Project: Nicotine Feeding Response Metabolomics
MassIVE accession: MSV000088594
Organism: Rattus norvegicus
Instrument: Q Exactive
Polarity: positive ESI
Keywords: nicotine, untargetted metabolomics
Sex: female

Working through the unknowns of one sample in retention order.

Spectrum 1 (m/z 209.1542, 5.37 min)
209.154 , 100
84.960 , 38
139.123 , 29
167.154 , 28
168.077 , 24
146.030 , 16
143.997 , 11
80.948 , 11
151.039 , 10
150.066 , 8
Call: Composition C13H21O2+; not identified further. This scan alone may not settle the call. Much of the strong signal is not assigned to this ion.

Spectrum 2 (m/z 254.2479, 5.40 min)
254.248 , 100 precursor
212.238 , 43 C14H30N+ loss of C2H2O
69.070 , 31 C5H9+ loss of C11H23NO
83.086 , 26 C6H11+ loss of C10H21NO
60.045 , 20 C2H6NO+ loss of C14H26
109.101 , 16 C8H13+ loss of C8H19NO
95.086 , 16 C7H11+ loss of C9H21NO
111.117 , 15 C8H15+ loss of C8H17NO
55.055 , 13 C4H7+ loss of C12H25NO
81.070 , 12 C6H9+ loss of C10H23NO
Call: Likely formula C16H31NO ([M+H]+, ion C16H32NO+).
Ranked candidates for C16H31NO [M+H]+: N-[(E)-tetradec-2-enyl]acetamide, CCCCCCCCCCCC=CCNC(C)=O 0.22; something else 0.78

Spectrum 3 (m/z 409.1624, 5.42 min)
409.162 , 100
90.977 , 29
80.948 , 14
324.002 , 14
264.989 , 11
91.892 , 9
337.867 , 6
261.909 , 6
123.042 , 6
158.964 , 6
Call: Ion formula probably C22H26NaO6+. This scan alone may not settle the call.

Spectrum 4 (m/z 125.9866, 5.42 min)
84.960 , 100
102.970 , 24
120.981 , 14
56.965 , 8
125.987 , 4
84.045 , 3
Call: Reads as calcium adduct ion (CaC3H4NO2+).

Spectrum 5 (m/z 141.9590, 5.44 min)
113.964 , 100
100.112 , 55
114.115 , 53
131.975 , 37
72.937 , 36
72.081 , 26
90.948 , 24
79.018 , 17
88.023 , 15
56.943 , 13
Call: Likely inorganic or metal-containing ion. This scan alone may not settle the call.

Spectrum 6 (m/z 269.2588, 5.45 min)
269.259 , 100 precursor
73.040 , 85 C2H5N2O+ loss of C14H28
167.086 , 34
69.070 , 20 C5H9+
83.086 , 19 C6H11+ loss of C10H22N2O
61.040 , 17
97.101 , 16 C7H13+ loss of C9H20N2O
226.253 , 13 C15H32N+ loss of HNCO
57.070 , 8 C4H9+
55.055 , 6 C4H7+
Call: Likely formula C16H32N2O ([M+H]+, ion C16H33N2O+). This scan alone may not settle the call.

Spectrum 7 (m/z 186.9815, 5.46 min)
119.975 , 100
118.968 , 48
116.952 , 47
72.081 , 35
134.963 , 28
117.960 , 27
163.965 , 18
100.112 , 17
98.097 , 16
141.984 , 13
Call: No confident match or formula.

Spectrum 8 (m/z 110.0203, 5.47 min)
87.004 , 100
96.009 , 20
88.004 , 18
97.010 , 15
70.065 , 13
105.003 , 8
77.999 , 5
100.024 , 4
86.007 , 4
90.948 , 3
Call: Reads as magnesium adduct ion (MgC2H4N3O+). This scan alone may not settle the call.

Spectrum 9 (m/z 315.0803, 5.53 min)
315.080 , 100 precursor
88.076 , 16 C4H10NO+
106.086 , 13 C4H12NO2+
182.043 , 7 C6H9NNaO4+ loss of C4H7NO4
57.070 , 5 C4H9+
71.086 , 4 C5H11+
257.074 , 4 C8H14N2NaO6+ loss of C2H2O2
95.086 , 4 C7H11+
64.978 , 4
255.232 , 3
Call: [M+Na]+ of C10H16N2O8, probably EDTA, O=C(O)CN(CCN(CC(=O)O)CC(=O)O)CC(=O)O. Likely class: Carboxylic acids and derivatives.
Ranked candidates for C10H16N2O8 [M+Na]+: EDTA, O=C(O)CN(CCN(CC(=O)O)CC(=O)O)CC(=O)O 0.78; O=CC(O)N(CCN(CC(=O)O)CC(=O)O)CC(=O)O 0.06; C=C(OO)N(CCN(CC(=O)O)CC(=O)O)C(=C)OO 0.04; something else 0.12

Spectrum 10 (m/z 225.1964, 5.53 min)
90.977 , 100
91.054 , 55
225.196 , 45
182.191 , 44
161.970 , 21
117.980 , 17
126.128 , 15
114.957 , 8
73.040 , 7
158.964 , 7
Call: Ion formula probably C13H25N2O+. This spectrum alone may not be enough to confirm it.

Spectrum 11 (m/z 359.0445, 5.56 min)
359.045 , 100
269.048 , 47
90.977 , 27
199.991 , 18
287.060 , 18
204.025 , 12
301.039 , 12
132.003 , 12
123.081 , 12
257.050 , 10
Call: Low-mass fragments fit 123.081 C8H11O+.

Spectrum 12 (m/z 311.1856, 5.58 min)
209.118 , 100 C12H17O3+ loss of C5H10O2
237.112 , 95 C13H17O4+ loss of C4H10O
255.123 , 18 C13H19O5+ loss of C4H8
311.185 , 14 precursor
57.070 , 14 C4H9+
210.121 , 14
238.116 , 11
90.977 , 10
248.902 , 9
91.892 , 7
Call: Likely formula C17H26O5 ([M+H]+, ion C17H27O5+).

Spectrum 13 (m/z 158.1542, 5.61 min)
158.154 , 100 precursor
72.081 , 71 C4H10N+ loss of C5H10O
90.977 , 59
98.097 , 39 C6H12N+ loss of C3H8O
102.092 , 34 C5H12NO+ loss of C4H8
113.964 , 31
114.092 , 22 C6H12NO+ loss of C3H8
131.975 , 19
70.065 , 15 C4H8N+ loss of C5H12O
115.123 , 12
Call: Likely formula C9H19NO ([M+H]+, ion C9H20NO+).
Ranked candidates for C9H19NO [M+H]+: N-(2-methylpropyl)pentanamide, CCCCC(=O)NCC(C)C 0.11; 3-methyl-N-(2-methylpropyl)butanamide, CC(C)CNC(=O)CC(C)C 0.08; N,N-dibutylformamide, CCCCN(C=O)CCCC 0.04; something else 0.77

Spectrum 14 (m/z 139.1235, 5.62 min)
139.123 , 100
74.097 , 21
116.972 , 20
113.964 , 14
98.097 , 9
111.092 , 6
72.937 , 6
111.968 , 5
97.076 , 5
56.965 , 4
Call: Ion formula probably C8H15N2+. This spectrum alone may not be enough to confirm it.

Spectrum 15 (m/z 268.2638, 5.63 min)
268.264 , 100 precursor
73.040 , 46
83.086 , 44 C6H11+ loss of C11H23NO
69.070 , 42 C5H9+ loss of C12H25NO
226.253 , 36 C15H32N+ loss of C2H2O
90.977 , 27
97.101 , 26 C7H13+ loss of C10H21NO
60.045 , 22 C2H6NO+
57.070 , 22 C4H9+
111.117 , 22 C8H15+ loss of C9H19NO
Call: Ion formula probably C17H34NO+. This spectrum alone may not be enough to confirm it.

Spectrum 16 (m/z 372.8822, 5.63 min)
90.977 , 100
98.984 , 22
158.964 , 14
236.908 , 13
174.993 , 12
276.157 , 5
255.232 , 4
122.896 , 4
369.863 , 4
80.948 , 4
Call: Likely inorganic or metal-containing ion.

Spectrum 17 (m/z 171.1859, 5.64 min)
100.112 , 100 C6H14N+ loss of C4H9N
142.147 , 36
171.186 , 15 precursor
72.081 , 12 C4H10N+ loss of C6H13N
113.108 , 9 C6H13N2+ loss of C4H10
86.097 , 7 C5H12N+ loss of C5H11N
101.116 , 7
128.144 , 5 C8H18N+ loss of C2H5N
88.953 , 5
89.071 , 4
Call: Likely formula C10H22N2 ([M+H]+, ion C10H23N2+).
Ranked candidates for C10H22N2 [M+H]+: N,N,N',N'-tetraethylethene-1,2-diamine, CCN(C=CN(CC)CC)CC 0.16; something else 0.84

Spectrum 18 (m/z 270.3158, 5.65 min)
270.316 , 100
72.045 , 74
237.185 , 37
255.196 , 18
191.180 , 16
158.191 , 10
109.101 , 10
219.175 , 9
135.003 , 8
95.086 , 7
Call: Ion formula probably C18H40N+. This scan alone may not settle the call. Much of the strong signal is not assigned to this ion.

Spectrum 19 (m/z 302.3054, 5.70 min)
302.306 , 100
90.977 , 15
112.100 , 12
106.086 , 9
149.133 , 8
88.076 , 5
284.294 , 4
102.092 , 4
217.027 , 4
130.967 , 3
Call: Composition C18H40NO2+; not identified further.

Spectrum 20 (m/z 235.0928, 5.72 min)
102.055 , 100 C4H8NO2+ loss of C4H7NO4
160.061 , 35 C6H10NO4+ loss of C2H5NO2
235.093 , 31 precursor
132.066 , 28 C5H10NO3+ loss of C3H5NO3
189.088 , 21 C7H13N2O4+ loss of CH2O2
56.050 , 21 C3H6N+ loss of C5H9NO6
217.082 , 12 C8H13N2O5+ loss of H2O
172.978 , 6
57.070 , 5 C4H9+ loss of C4H6N2O6
90.977 , 5
Call: [M+H]+ of C8H14N2O6, probably Ethylenediaminetriacetic acid, O=C(O)CNCCN(CC(=O)O)CC(=O)O. Likely class: Carboxylic acids and derivatives.
Ranked candidates for C8H14N2O6 [M+H]+: Ethylenediaminetriacetic acid, O=C(O)CNCCN(CC(=O)O)CC(=O)O 0.70; something else 0.30

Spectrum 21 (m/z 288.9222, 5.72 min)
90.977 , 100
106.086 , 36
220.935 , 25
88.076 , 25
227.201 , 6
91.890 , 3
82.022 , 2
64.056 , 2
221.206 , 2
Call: Likely inorganic or metal-containing ion.

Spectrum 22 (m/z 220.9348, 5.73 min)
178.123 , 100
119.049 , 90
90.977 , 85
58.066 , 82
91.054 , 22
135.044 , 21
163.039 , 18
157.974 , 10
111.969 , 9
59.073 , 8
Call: No annotation.

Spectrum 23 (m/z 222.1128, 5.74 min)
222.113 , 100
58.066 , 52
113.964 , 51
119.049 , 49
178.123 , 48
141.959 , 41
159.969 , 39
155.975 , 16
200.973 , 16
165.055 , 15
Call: Ion formula probably C12H16NO3+. This scan alone may not settle the call.

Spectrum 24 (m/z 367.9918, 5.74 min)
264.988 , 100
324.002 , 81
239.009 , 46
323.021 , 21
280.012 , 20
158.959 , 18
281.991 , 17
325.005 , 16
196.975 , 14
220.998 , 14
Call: Likely metal adduct ion.

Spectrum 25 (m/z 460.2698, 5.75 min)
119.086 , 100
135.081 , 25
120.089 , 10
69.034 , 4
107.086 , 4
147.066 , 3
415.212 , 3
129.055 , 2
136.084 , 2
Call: Low-mass fragments fit 135.081 C9H11O+, 119.086 C9H11+. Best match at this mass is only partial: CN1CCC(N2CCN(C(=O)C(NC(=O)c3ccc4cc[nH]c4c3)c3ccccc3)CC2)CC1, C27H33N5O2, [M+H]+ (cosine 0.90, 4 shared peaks).

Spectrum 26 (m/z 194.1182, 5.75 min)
194.118 , 100 precursor
135.044 , 45 C8H7O2+ loss of C3H9N
135.117 , 23 C10H15+ loss of CHNO2
130.017 , 13
149.962 , 9
113.964 , 9
58.066 , 9 C3H8N+ loss of C8H8O2
172.978 , 8
89.060 , 7
126.972 , 7
Call: Likely formula C11H15NO2 ([M+H]+, ion C11H16NO2+). This scan alone may not settle the call.

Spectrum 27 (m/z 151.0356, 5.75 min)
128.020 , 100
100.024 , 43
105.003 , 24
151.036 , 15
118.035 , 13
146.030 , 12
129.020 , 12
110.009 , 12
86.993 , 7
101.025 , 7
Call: Reads as magnesium adduct ion (MgC5H7N2O2+).

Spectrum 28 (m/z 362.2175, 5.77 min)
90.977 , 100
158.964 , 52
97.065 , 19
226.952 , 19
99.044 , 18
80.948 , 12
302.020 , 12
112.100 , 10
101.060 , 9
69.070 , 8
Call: Ion formula probably C17H32NO7+. This scan alone may not settle the call. Much of the strong signal is not assigned to this ion.

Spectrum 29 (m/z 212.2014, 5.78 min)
212.201 , 100 precursor
141.139 , 28
126.128 , 21 C8H16N+ loss of C5H10O
88.076 , 19 C4H10NO+ loss of C9H16
96.081 , 16 C6H10N+ loss of C7H16O
167.155 , 14
72.081 , 12 C4H10N+ loss of C9H16O
97.101 , 11 C7H13+ loss of C6H13NO
83.086 , 11 C6H11+ loss of C7H15NO
100.112 , 11 C6H14N+ loss of C7H12O
Call: Likely formula C13H25NO ([M+H]+, ion C13H26NO+).
Ranked candidates for C13H25NO [M+H]+: N-Ethyl-4-menthane-3-carboxamide, CCNC(=O)C1CC(C)CCC1C(C)C 0.33; N-undec-10-enylacetamide, C=CCCCCCCCCCNC(C)=O 0.04; something else 0.63

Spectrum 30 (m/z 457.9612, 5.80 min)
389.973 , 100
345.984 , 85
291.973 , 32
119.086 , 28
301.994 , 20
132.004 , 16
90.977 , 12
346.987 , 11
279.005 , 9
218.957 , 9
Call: Likely inorganic or metal-containing ion.
